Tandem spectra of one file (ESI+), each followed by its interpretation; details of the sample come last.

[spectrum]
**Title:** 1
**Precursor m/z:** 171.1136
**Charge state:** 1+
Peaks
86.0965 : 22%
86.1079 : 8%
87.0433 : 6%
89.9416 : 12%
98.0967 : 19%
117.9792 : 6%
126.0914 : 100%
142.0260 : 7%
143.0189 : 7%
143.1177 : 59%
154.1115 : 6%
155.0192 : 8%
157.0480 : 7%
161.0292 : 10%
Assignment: C8H15N2O2+; most likely C8H14N2O2 as [M+H]+. No structure assigned. A better scan would help confirm this. RT 234 s.
Assigned peaks: 86.0965 = C5H12N+; 87.0433 = C4H7O2+; 98.0967 = C6H12N+; 126.0914 = C7H12NO+; 143.1177 = C7H15N2O+
Candidates for C8H14N2O2 [M+H]+, with the chance of each: 5,5-diethyl-1,3-diazinane-4,6-dione, CCC1(CC)C(=O)NCNC1=O: 12%; 3,3-diethylpiperazine-2,5-dione, CCC1(CC)NC(=O)CNC1=O: 6%; 3-(2-methylpropyl)piperazine-2,5-dione, CC(C)CC1NC(=O)CNC1=O: 4%; 3,3-diethylpiperazine-2,6-dione, CCC1(CC)NCC(=O)NC1=O: 3%; other: 75%

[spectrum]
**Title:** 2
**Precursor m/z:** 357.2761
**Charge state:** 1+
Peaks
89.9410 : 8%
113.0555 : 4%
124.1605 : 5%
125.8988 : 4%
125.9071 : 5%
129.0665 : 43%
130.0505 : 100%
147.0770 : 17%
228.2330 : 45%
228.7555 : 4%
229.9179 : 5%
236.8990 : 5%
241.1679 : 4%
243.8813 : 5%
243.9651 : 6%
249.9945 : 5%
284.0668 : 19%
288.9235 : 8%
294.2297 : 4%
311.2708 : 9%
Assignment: [M+H]+ of C19H36N2O4; a weak lead is Gln-C14:0, CCCCCCCCCCCCCC(=O)NC(CCC(N)=O)C(=O)O or something close to it. Likely class: Carboxylic acids and derivatives. RT 1296 s.
Assigned peaks: 129.0665 = C5H9N2O2+; 130.0505 = C5H8NO3+; 147.0770 = C5H11N2O3+; 228.2330 = C14H30NO+; 311.2708 = C18H35N2O2+
Candidates for C19H36N2O4 [M+H]+, with the chance of each: Gln-C14:0, CCCCCCCCCCCCCC(=O)NC(CCC(N)=O)C(=O)O: 56%; other: 44%

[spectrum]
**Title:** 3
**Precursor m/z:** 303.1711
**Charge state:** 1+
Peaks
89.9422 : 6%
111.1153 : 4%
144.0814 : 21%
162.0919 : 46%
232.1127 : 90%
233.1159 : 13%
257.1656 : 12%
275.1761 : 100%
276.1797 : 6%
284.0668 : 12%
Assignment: Tentative composition C17H23N2O3+. RT 944 s.
Assigned peaks: 144.0814 = C10H10N+; 162.0919 = C10H12NO+; 232.1127 = C17H14N+; 257.1656 = C16H21N2O+; 275.1761 = C16H23N2O2+

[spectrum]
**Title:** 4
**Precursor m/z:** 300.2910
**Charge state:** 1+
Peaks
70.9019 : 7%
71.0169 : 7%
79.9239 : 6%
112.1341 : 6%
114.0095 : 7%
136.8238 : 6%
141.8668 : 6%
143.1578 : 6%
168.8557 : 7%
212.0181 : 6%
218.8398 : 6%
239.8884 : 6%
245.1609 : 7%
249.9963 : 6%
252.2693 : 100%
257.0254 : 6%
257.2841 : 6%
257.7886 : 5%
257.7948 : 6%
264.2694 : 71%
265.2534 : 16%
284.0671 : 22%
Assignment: Mass differences fit H2O + NH3 to 265.2534, 2 H2O to 264.2694. Ranked ion formulas (unconfirmed): C18H38NO2+ 0.23. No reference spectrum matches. RT 1237 s.

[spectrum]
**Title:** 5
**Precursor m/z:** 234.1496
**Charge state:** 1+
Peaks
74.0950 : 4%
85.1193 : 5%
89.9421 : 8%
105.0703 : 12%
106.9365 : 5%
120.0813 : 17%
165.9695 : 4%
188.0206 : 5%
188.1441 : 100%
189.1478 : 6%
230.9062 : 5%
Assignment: Composition C14H20NO2+; not identified further. A better scan would help confirm this. RT 871 s.
Assigned peaks: 105.0703 = C8H9+; 120.0813 = C8H10N+; 188.1441 = C13H18N+

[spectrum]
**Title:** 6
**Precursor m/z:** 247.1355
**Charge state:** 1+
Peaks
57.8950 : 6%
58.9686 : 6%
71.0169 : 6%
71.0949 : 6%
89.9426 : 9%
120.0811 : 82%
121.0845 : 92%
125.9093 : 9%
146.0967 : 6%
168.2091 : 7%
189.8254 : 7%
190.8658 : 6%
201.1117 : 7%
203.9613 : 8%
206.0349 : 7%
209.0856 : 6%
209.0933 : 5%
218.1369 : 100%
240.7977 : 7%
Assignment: No formula scored well. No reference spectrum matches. RT 458 s.

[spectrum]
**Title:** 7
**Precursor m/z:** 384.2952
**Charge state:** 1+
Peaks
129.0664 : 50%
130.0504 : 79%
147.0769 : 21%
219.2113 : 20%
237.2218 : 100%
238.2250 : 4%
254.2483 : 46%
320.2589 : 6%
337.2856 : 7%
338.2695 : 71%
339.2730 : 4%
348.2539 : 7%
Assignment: Probably FA 16:1 amide of glutamine, C21H38N2O4, as [M+H]+. What was isolated is the M+1 isotope of that ion. RT 1353 s.

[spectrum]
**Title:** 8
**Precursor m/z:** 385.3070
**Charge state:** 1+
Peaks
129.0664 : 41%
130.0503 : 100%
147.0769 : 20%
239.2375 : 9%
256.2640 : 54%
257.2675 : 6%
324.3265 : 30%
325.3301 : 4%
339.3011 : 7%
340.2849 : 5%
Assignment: [M+H]+ of C21H40N2O4; a weak lead is Gln-C16:0, CCCCCCCCCCCCCCCC(=O)NC(CCC(N)=O)C(=O)O or something close to it. A better scan would help confirm this. RT 1516 s.
Assigned peaks: 129.0664 = C5H9N2O2+; 130.0503 = C5H8NO3+; 147.0769 = C5H11N2O3+; 239.2375 = C16H31O+; 256.2640 = C16H34NO+; 339.3011 = C20H39N2O2+; 340.2849 = C20H38NO3+
Candidates for C21H40N2O4 [M+H]+, with the chance of each: Gln-C16:0, CCCCCCCCCCCCCCCC(=O)NC(CCC(N)=O)C(=O)O: 11%; other: 89%

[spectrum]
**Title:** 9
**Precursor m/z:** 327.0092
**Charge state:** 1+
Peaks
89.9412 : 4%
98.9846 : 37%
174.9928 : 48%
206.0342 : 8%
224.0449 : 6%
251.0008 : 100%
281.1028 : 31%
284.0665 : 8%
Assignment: Tentative composition C9H19Cl3O4P+. The call may need more than this one scan. RT 1076 s.

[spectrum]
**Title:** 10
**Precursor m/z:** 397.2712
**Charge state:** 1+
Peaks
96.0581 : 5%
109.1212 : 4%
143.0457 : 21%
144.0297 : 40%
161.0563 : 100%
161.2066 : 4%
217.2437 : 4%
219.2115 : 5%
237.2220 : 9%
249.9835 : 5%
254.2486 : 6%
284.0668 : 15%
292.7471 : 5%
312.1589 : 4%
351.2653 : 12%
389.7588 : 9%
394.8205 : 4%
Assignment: C21H37N2O5+; most likely C21H36N2O5 as [M+H]+. No structure assigned. RT 1431 s.
Assigned peaks: 143.0457 = C5H7N2O3+; 144.0297 = C5H6NO4+; 161.0563 = C5H9N2O4+; 219.2115 = C16H27+; 237.2220 = C16H29O+; 254.2486 = C16H32NO+; 351.2653 = C20H35N2O3+

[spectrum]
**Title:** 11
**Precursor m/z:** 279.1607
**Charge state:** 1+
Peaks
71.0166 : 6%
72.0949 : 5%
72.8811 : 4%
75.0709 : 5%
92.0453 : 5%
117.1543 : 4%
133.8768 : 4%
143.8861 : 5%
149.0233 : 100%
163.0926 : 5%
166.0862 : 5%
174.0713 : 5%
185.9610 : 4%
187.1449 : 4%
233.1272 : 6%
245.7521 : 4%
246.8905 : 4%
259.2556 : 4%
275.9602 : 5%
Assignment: Tentative composition C16H23O4+. Likely class: Benzene and substituted derivatives. RT 279 s.
Assigned peaks: 149.0233 = C8H5O3+

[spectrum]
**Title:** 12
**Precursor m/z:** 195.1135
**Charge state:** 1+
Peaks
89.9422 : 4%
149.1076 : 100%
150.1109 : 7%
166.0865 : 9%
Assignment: C10H15N2O2+; most likely C10H14N2O2 as [M+H]+. No structure assigned. A better scan would help confirm this. RT 363 s.
Assigned peaks: 149.1076 = C9H13N2+; 166.0865 = C9H12NO2+
Candidates for C10H14N2O2 [M+H]+, with the chance of each: 3-ethyl-4-(1H-imidazol-5-ylmethyl)oxolan-2-one, CCC1C(=O)OCC1Cc1cnc[nH]1: 11%; CC1CCCn2c(CC(=O)O)cnc21: 3%; other: 86%

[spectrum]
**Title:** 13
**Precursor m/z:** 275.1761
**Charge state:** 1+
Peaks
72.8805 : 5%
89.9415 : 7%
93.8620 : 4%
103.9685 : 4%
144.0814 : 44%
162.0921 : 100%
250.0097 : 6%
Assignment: C16H23N2O2+; most likely C16H22N2O2 as [M+H]+. No structure assigned. RT 945 s.
Assigned peaks: 144.0814 = C10H10N+; 162.0921 = C10H12NO+

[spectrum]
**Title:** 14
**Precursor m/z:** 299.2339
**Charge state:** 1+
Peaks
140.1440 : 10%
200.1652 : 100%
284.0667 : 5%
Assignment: Tentative composition C16H31N2O3+. The call may need more than this one scan. RT 769 s.
Assigned peaks: 140.1440 = C9H18N+; 200.1652 = C11H22NO2+

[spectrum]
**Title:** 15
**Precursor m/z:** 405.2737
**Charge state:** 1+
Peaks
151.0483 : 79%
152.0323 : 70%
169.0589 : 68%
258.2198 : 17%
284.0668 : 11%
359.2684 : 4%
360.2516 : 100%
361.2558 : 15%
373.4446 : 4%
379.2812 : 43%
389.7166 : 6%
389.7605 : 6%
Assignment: A weak lead: FA 16:1 amide of glutamine, C21H38N2O4, [M+Na]+. RT 1355 s.
Assigned peaks: 151.0483 = C5H8N2NaO2+; 152.0323 = C5H7NNaO3+; 169.0589 = C5H10N2NaO3+; 258.2198 = C16H29NNa+; 359.2684 = C20H36N2NaO2+; 360.2516 = C20H35NNaO3+

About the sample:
Species named by the depositors: Actinobacteria
Study design: Actinobacteria isolated from ancient polar environments were cultured and their extracts profiled by LC-MS to assess specialized metabolite potential. Each isolate has two runs, and the study compares metabolite profiles across isolates and taxa.
Dataset: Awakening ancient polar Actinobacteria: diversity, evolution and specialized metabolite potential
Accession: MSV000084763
